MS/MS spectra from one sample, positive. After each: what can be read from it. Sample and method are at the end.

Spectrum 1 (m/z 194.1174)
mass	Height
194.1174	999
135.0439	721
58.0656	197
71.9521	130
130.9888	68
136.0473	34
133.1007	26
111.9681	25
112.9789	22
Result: Ion C11H16NO2+, likely [M]+ of C11H16NO2; structure open. Confidence 0.80. Observed at 4.3 min.
Fragment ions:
- m/z 58.0656 C3H8N+ (C8H8O2 lost)
- m/z 135.0439 C8H7O2+ (C3H9N lost)
- m/z 194.1174 C11H16NO2+ (precursor)
Structure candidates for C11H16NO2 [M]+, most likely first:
- (4-carboxyphenyl)methyl-trimethylazanium, C[N+](C)(C)Cc1ccc(C(=O)O)cc1 (48%)
- (3-carboxyphenyl)methyl-trimethylazanium, C[N+](C)(C)Cc1cccc(C(=O)O)c1 (3%)
- none of these (49%)

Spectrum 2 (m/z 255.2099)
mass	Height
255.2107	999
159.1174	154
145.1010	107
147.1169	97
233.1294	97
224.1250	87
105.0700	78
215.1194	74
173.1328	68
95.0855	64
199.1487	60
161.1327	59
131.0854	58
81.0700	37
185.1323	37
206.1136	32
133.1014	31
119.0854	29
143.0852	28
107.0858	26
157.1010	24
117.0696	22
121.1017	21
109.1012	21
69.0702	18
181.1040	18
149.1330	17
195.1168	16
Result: Tentative composition C19H27+. Confidence 0.56. Observed at 4.7 min.
Fragment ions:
- m/z 69.0702 C5H9+ (C14H18 lost)
- m/z 81.0700 C6H9+ (C13H18 lost)
- m/z 95.0855 C7H11+ (C12H16 lost)
- m/z 105.0700 C8H9+ (C11H18 lost)
- m/z 107.0858 C8H11+ (C11H16 lost)
- m/z 109.1012 C8H13+ (C11H14 lost)
- m/z 117.0696 C9H9+ (C10H18 lost)
- m/z 119.0854 C9H11+ (C10H16 lost)
- m/z 121.1017 C9H13+ (C10H14 lost)
- m/z 131.0854 C10H11+ (C9H16 lost)
- m/z 133.1014 C10H13+ (C9H14 lost)
- m/z 143.0852 C11H11+ (C8H16 lost)
- m/z 145.1010 C11H13+ (C8H14 lost)
- m/z 147.1169 C11H15+ (C8H12 lost)
- m/z 149.1330 C11H17+ (C8H10 lost)
- m/z 157.1010 C12H13+ (C7H14 lost)
- m/z 159.1174 C12H15+ (C7H12 lost)
- m/z 161.1327 C12H17+ (C7H10 lost)
- m/z 173.1328 C13H17+ (C6H10 lost)
- m/z 185.1323 C14H17+ (C5H10 lost)
- m/z 199.1487 C15H19+ (C4H8 lost)
- m/z 255.2107 C19H27+ (precursor)
Structure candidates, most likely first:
- CC12CCCC1C1=CC=C3C=CCCC3(C)C1CC2 as [M+H]+ (13%)
- Androsterone, CC12CCC3C(CCC4CC(O)CCC43C)C1CCC2=O as [M+H-2H2O]+ (4%)
- none of these (83%)

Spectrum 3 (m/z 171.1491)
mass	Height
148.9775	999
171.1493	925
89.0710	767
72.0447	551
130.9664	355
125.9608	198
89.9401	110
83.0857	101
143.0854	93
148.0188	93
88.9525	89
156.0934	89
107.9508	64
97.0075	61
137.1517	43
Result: Tentative composition C9H19N2O+. Observed at 3.7 min.

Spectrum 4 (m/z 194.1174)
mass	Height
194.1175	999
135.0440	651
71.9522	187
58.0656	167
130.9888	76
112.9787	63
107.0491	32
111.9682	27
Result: Ion C11H16NO2+, likely [M]+ of C11H16NO2; structure open. Confidence 0.81. Observed at 4.1 min.
Fragment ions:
- m/z 58.0656 C3H8N+ (C8H8O2 lost)
- m/z 107.0491 C7H7O+ (C4H9NO lost)
- m/z 135.0440 C8H7O2+ (C3H9N lost)
- m/z 194.1175 C11H16NO2+ (precursor)
Structure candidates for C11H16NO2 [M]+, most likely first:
- (4-carboxyphenyl)methyl-trimethylazanium, C[N+](C)(C)Cc1ccc(C(=O)O)cc1 (48%)
- (3-carboxyphenyl)methyl-trimethylazanium, C[N+](C)(C)Cc1cccc(C(=O)O)c1 (3%)
- none of these (49%)

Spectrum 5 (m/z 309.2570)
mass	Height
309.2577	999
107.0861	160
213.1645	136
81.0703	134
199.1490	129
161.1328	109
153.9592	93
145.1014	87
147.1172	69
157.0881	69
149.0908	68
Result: Tentative composition C23H33+. Confidence 0.62. Observed at 5.2 min.
Fragment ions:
- m/z 81.0703 C6H9+
- m/z 107.0861 C8H11+
- m/z 145.1014 C11H13+ (C12H20 lost)
- m/z 147.1172 C11H15+ (C12H18 lost)
- m/z 161.1328 C12H17+ (C11H16 lost)
- m/z 199.1490 C15H19+ (C8H14 lost)
- m/z 213.1645 C16H21+ (C7H12 lost)
- m/z 309.2577 C23H33+ (precursor)

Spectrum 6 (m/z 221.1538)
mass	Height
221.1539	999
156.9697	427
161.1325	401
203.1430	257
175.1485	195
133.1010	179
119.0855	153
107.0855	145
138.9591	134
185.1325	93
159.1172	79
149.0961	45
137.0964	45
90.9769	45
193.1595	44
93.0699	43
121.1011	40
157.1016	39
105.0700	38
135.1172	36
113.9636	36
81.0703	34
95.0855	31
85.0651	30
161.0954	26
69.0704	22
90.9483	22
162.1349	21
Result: Ion C14H21O2+, likely [M+H]+ of C14H20O2; structure open. Confidence 0.89. Observed at 5.3 min.
Fragment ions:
- m/z 69.0704 C5H9+ (C9H12O2 lost)
- m/z 81.0703 C6H9+ (C8H12O2 lost)
- m/z 85.0651 C5H9O+ (C9H12O lost)
- m/z 93.0699 C7H9+ (C7H12O2 lost)
- m/z 95.0855 C7H11+ (C7H10O2 lost)
- m/z 105.0700 C8H9+ (C6H12O2 lost)
- m/z 107.0855 C8H11+ (C6H10O2 lost)
- m/z 119.0855 C9H11+ (C5H10O2 lost)
- m/z 121.1011 C9H13+ (C5H8O2 lost)
- m/z 133.1010 C10H13+ (C4H8O2 lost)
- m/z 135.1172 C10H15+ (C4H6O2 lost)
- m/z 137.0964 C9H13O+ (C5H8O lost)
- m/z 149.0961 C10H13O+ (C4H8O lost)
- m/z 157.1016 C12H13+ (C2H8O2 lost)
- m/z 159.1172 C12H15+ (C2H6O2 lost)
- m/z 161.0954 C11H13O+ (C3H8O lost)
- m/z 161.1325 C12H17+ (C2H4O2 lost)
- m/z 175.1485 C13H19+ (CH2O2 lost)
- m/z 185.1325 C14H17+ (2 H2O lost)
- m/z 193.1595 C13H21O+ (CO lost)
- m/z 203.1430 C14H19O+ (H2O lost)
- m/z 221.1539 C14H21O2+ (precursor)
Structure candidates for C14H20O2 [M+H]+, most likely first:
- C=C1CCCC2(C)CC3OC(=O)CC3CC12 (10%)
- none of these (90%)

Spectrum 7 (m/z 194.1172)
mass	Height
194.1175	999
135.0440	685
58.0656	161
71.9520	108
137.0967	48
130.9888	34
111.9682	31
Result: [M]+ of C11H16NO2; best candidate, uncertain: (4-carboxyphenyl)methyl-trimethylazanium, C[N+](C)(C)Cc1ccc(C(=O)O)cc1. Confidence 0.57. Observed at 3.9 min.
Fragment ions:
- m/z 58.0656 C3H8N+ (C8H8O2 lost)
- m/z 135.0440 C8H7O2+ (C3H9N lost)
- m/z 137.0967 C9H13O+ (C2H3NO lost)
- m/z 194.1175 C11H16NO2+ (precursor)
Structure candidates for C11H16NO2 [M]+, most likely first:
- (4-carboxyphenyl)methyl-trimethylazanium, C[N+](C)(C)Cc1ccc(C(=O)O)cc1 (57%)
- (3-carboxyphenyl)methyl-trimethylazanium, C[N+](C)(C)Cc1cccc(C(=O)O)c1 (6%)
- none of these (37%)

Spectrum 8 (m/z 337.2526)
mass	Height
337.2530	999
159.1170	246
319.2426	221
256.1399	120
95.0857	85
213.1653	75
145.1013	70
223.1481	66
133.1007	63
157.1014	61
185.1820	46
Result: Tentative composition C24H33O+. Confidence 0.73. Observed at 5.3 min.
Fragment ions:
- m/z 95.0857 C7H11+
- m/z 133.1007 C10H13+
- m/z 145.1013 C11H13+ (C13H20O lost)
- m/z 157.1014 C12H13+ (C12H20O lost)
- m/z 159.1170 C12H15+ (C12H18O lost)
- m/z 223.1481 C17H19+ (C7H14O lost)
- m/z 319.2426 C24H31+ (H2O lost)
- m/z 337.2530 C24H33O+ (precursor)

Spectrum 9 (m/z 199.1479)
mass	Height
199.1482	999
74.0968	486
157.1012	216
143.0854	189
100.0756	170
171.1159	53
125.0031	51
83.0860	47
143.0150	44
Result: Ion formula C15H19+; adduct and structure open. Observed at 4.7 min.

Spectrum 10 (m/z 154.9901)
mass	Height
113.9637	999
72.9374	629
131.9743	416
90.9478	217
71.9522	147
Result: Likely inorganic or metal-containing ion. Confidence 0.80. Observed at 4.3 min.

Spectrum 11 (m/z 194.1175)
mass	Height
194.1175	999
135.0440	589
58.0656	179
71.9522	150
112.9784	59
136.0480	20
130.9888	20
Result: Ion C11H16NO2+, likely [M]+ of C11H16NO2; structure open. Confidence 0.81. Observed at 3.5 min.
Fragment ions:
- m/z 58.0656 C3H8N+ (C8H8O2 lost)
- m/z 135.0440 C8H7O2+ (C3H9N lost)
- m/z 194.1175 C11H16NO2+ (precursor)
Structure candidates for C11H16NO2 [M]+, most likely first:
- (4-carboxyphenyl)methyl-trimethylazanium, C[N+](C)(C)Cc1ccc(C(=O)O)cc1 (48%)
- (3-carboxyphenyl)methyl-trimethylazanium, C[N+](C)(C)Cc1cccc(C(=O)O)c1 (3%)
- none of these (49%)

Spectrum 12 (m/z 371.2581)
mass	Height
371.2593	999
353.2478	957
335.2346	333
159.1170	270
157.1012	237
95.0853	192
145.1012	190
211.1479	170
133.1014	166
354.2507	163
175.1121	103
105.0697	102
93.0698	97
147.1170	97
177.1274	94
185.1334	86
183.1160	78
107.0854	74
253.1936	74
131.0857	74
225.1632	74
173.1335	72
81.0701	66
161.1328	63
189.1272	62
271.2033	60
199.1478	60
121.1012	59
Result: Ion C24H35O3+, likely [M+H-2H2O]+ of C24H38O5; structure open. Likely class: Steroids and steroid derivatives. Confidence 0.77. Observed at 4.2 min.
Fragment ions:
- m/z 81.0701 C6H9+
- m/z 93.0698 C7H9+
- m/z 95.0853 C7H11+
- m/z 105.0697 C8H9+
- m/z 107.0854 C8H11+
- m/z 121.1012 C9H13+
- m/z 131.0857 C10H11+
- m/z 133.1014 C10H13+
- m/z 145.1012 C11H13+
- m/z 147.1170 C11H15+
- m/z 157.1012 C12H13+
- m/z 159.1170 C12H15+
- m/z 161.1328 C12H17+
- m/z 175.1121 C12H15O+ (C12H20O2 lost)
- m/z 177.1274 C12H17O+ (C12H18O2 lost)
- m/z 183.1160 C14H15+ (C10H20O3 lost)
- m/z 185.1334 C14H17+ (C10H18O3 lost)
- m/z 189.1272 C13H17O+ (C11H18O2 lost)
- m/z 199.1478 C15H19+ (C9H16O3 lost)
- m/z 211.1479 C16H19+ (C8H16O3 lost)
- m/z 225.1632 C17H21+ (C7H14O3 lost)
- m/z 353.2478 C24H33O2+ (H2O lost)
- m/z 371.2593 C24H35O3+ (precursor)
Structure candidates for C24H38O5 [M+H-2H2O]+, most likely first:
- CC(CCC(=O)O)C1CCC2C3C(=CC(O)C12C)C1(C)CCC(O)CC1CC3O (12%)
- CC(CCC(=O)O)C1CCC2C3C(=O)C(O)C4CC(O)CCC4(C)C3CCC12C (10%)
- CC(CCC(=O)O)C1CCC2C3C(O)C=C4CC(O)CCC4(C)C3C(O)CC12C (3%)
- none of these (75%)

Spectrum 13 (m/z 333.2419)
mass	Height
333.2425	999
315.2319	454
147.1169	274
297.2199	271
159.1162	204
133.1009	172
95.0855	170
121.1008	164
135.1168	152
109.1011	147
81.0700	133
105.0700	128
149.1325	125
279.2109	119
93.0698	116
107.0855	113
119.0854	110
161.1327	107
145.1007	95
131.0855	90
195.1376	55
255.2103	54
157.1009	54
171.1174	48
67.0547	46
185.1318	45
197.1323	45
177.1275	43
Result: Ion C21H33O3+, likely [M+H]+ of C21H32O3; structure open. Likely class: Steroids and steroid derivatives. Confidence 0.88. Observed at 4.0 min.
Fragment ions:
- m/z 67.0547 C5H7+
- m/z 81.0700 C6H9+
- m/z 93.0698 C7H9+
- m/z 95.0855 C7H11+
- m/z 105.0700 C8H9+
- m/z 107.0855 C8H11+
- m/z 109.1011 C8H13+
- m/z 119.0854 C9H11+
- m/z 121.1008 C9H13+
- m/z 131.0855 C10H11+
- m/z 133.1009 C10H13+
- m/z 135.1168 C10H15+ (C11H18O3 lost)
- m/z 145.1007 C11H13+ (C10H20O3 lost)
- m/z 147.1169 C11H15+ (C10H18O3 lost)
- m/z 149.1325 C11H17+ (C10H16O3 lost)
- m/z 157.1009 C12H13+ (C9H20O3 lost)
- m/z 159.1162 C12H15+ (C9H18O3 lost)
- m/z 161.1327 C12H17+ (C9H16O3 lost)
- m/z 171.1174 C13H15+ (C8H18O3 lost)
- m/z 177.1275 C12H17O+ (C9H16O2 lost)
- m/z 185.1318 C14H17+ (C7H16O3 lost)
- m/z 195.1376 C12H19O2+ (C9H14O lost)
- m/z 255.2103 C19H27+ (C2H6O3 lost)
- m/z 279.2109 C21H27+ (3 H2O lost)
- m/z 315.2319 C21H31O2+ (H2O lost)
- m/z 333.2425 C21H33O3+ (precursor)
Structure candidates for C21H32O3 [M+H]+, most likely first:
- Alfaxalone, CC(=O)C1CCC2C3CCC4CC(O)CCC4(C)C3C(=O)CC12C (30%)
- CC(=O)C1=CCC2C3CCC4CC(O)C(O)CC4(C)C3CCC12C (13%)
- 21-Hydroxypregnenolone, CC12CCC(O)CC1=CCC1C2CCC2(C)C(C(=O)CO)CCC12 (12%)
- CC(=O)C1CCC2C3CC(O)=C4CC(O)CCC4(C)C3CCC12C (8%)
- none of these (37%)

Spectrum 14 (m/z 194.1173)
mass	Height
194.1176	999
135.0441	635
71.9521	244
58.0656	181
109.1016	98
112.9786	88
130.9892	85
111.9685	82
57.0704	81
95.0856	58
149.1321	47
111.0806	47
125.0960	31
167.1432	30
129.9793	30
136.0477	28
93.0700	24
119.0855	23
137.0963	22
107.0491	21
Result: Ion C11H16NO2+, likely [M]+ of C11H16NO2; structure open. Confidence 0.80. Observed at 4.8 min.
Fragment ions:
- m/z 57.0704 C4H9+ (C7H7NO2 lost)
- m/z 58.0656 C3H8N+ (C8H8O2 lost)
- m/z 95.0856 C7H11+ (C4H5NO2 lost)
- m/z 109.1016 C8H13+ (C3H3NO2 lost)
- m/z 111.0806 C7H11O+ (C4H5NO lost)
- m/z 125.0960 C8H13O+ (C3H3NO lost)
- m/z 135.0441 C8H7O2+ (C3H9N lost)
- m/z 194.1176 C11H16NO2+ (precursor)
Structure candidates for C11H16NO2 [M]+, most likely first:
- (4-carboxyphenyl)methyl-trimethylazanium, C[N+](C)(C)Cc1ccc(C(=O)O)cc1 (46%)
- none of these (54%)

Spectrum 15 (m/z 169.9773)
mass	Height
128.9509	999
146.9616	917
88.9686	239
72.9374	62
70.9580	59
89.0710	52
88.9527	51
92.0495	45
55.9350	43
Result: Likely inorganic or metal-containing ion. Confidence 0.80. Observed at 5.3 min.

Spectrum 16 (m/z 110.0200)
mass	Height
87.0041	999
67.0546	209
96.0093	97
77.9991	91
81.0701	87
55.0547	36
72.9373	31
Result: Reads as magnesium adduct ion (MgC2H4N3O+). A better scan would help confirm this. Confidence 0.90. Observed at 4.9 min.

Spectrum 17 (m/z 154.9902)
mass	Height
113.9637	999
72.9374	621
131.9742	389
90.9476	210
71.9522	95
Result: Likely inorganic or metal-containing ion. Confidence 0.80. Observed at 3.6 min.

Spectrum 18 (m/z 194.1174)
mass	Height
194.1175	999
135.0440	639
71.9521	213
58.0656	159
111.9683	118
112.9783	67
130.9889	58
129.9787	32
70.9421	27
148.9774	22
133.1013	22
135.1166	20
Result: Ion C11H16NO2+, likely [M]+ of C11H16NO2; structure open. Confidence 0.81. Observed at 5.0 min.
Fragment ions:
- m/z 58.0656 C3H8N+ (C8H8O2 lost)
- m/z 135.0440 C8H7O2+ (C3H9N lost)
- m/z 194.1175 C11H16NO2+ (precursor)
Structure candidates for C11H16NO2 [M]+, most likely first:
- (4-carboxyphenyl)methyl-trimethylazanium, C[N+](C)(C)Cc1ccc(C(=O)O)cc1 (48%)
- (3-carboxyphenyl)methyl-trimethylazanium, C[N+](C)(C)Cc1cccc(C(=O)O)c1 (3%)
- none of these (49%)

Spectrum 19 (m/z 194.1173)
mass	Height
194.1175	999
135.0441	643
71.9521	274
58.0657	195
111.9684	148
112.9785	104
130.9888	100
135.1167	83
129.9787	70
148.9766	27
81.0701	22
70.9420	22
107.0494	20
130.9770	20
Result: Ion C11H16NO2+, likely [M]+ of C11H16NO2; structure open. Confidence 0.81. Observed at 5.2 min.
Fragment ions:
- m/z 58.0657 C3H8N+ (C8H8O2 lost)
- m/z 135.0441 C8H7O2+ (C3H9N lost)
- m/z 135.1167 C10H15+ (CHNO2 lost)
- m/z 194.1175 C11H16NO2+ (precursor)
Structure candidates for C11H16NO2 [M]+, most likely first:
- (4-carboxyphenyl)methyl-trimethylazanium, C[N+](C)(C)Cc1ccc(C(=O)O)cc1 (48%)
- (3-carboxyphenyl)methyl-trimethylazanium, C[N+](C)(C)Cc1cccc(C(=O)O)c1 (3%)
- none of these (49%)

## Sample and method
Source: Rattus norvegicus
Acquired on: Q Exactive
Preparation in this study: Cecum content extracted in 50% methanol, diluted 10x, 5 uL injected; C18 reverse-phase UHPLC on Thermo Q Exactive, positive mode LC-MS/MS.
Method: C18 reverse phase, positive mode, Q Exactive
Extract: 50% MeOH
Material: cecum
Setting: site NY
Data set: CMI - SEED - Cecum Metabolomics
